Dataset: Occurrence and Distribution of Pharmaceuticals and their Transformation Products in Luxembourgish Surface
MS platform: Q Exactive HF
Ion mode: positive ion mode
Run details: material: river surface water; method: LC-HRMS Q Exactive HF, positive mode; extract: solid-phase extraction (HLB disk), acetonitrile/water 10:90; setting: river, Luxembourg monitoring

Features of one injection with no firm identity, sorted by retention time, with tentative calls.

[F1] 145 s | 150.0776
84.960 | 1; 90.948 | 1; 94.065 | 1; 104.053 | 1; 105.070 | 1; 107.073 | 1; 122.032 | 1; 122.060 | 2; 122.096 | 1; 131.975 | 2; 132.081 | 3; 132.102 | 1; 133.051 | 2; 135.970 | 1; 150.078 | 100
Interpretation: C6H8N5+; most likely C6H7N5 as [M+H]+. No structure assigned.

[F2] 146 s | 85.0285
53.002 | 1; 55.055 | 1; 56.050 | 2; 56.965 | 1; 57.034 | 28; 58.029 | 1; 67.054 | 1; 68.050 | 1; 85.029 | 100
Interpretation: C4H5O2+; most likely C4H4O2 as [M+H]+. No structure assigned. Estimated probability 0.83.
Ranked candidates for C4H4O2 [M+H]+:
- 2(5H)-Furanone, O=C1C=CCO1 (0.27)
- other (0.73)
Peak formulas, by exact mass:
- 57.034 C3H5O+
- 85.029 precursor

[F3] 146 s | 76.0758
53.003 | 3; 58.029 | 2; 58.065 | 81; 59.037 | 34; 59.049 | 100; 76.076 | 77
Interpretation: C3H10NO+; most likely C3H9NO as [M+H]+. No structure assigned. Likely class: Organonitrogen compounds. Estimated probability 1.00.
Ranked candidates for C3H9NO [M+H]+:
- Alaninol, CC(N)CO (0.19)
- 3-Amino-1-propanol, NCCCO (0.06)
- 1-Amino-2-propanol, CC(O)CN (0.04)
- other (0.71)
Peak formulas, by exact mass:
- 58.065 C3H8N+
- 59.049 C3H7O+
- 76.076 precursor

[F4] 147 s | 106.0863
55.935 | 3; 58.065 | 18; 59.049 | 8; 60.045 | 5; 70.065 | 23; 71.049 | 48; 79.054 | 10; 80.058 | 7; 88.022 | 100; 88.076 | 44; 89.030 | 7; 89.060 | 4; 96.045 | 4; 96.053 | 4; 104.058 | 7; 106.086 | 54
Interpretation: C4H12NO2+; most likely C4H11NO2 as [M+H]+. No structure assigned. Estimated probability 0.96.
Ranked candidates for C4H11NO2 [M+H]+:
- 2-Amino-2-methyl-1,3-propanediol, CC(N)(CO)CO (0.17)
- other (0.83)
Peak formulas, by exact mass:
- 58.065 C3H8N+
- 59.049 C3H7O+
- 60.045 C2H6NO+
- 70.065 C4H8N+
- 71.049 C4H7O+
- 88.076 C4H10NO+
- 89.060 C4H9O2+
- 106.086 precursor

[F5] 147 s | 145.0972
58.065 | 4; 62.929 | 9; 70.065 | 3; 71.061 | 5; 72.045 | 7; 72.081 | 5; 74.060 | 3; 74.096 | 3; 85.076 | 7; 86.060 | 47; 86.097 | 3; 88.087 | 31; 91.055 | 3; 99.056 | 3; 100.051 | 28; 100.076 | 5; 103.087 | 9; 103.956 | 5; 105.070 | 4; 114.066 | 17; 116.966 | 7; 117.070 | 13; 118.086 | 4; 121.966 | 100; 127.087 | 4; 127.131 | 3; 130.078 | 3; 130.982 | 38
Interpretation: Best ion formula, uncertain: C6H13N2O2+.

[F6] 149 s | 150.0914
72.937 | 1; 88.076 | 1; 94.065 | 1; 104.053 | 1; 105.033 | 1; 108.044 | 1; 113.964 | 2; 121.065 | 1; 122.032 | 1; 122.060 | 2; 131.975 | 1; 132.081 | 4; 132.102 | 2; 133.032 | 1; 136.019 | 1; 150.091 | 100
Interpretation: C9H12NO+; most likely C9H11NO as [M+H]+. No structure assigned.

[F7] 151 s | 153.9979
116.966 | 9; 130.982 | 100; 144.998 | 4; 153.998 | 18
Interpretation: Likely inorganic or metal-containing ion. Estimated probability 0.80.

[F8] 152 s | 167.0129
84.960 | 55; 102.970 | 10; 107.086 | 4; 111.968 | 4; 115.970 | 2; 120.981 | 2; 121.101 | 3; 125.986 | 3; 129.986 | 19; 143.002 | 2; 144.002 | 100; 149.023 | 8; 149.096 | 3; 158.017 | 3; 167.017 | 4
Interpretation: Likely inorganic or metal-containing ion. A better scan would help confirm this. Estimated probability 0.78.
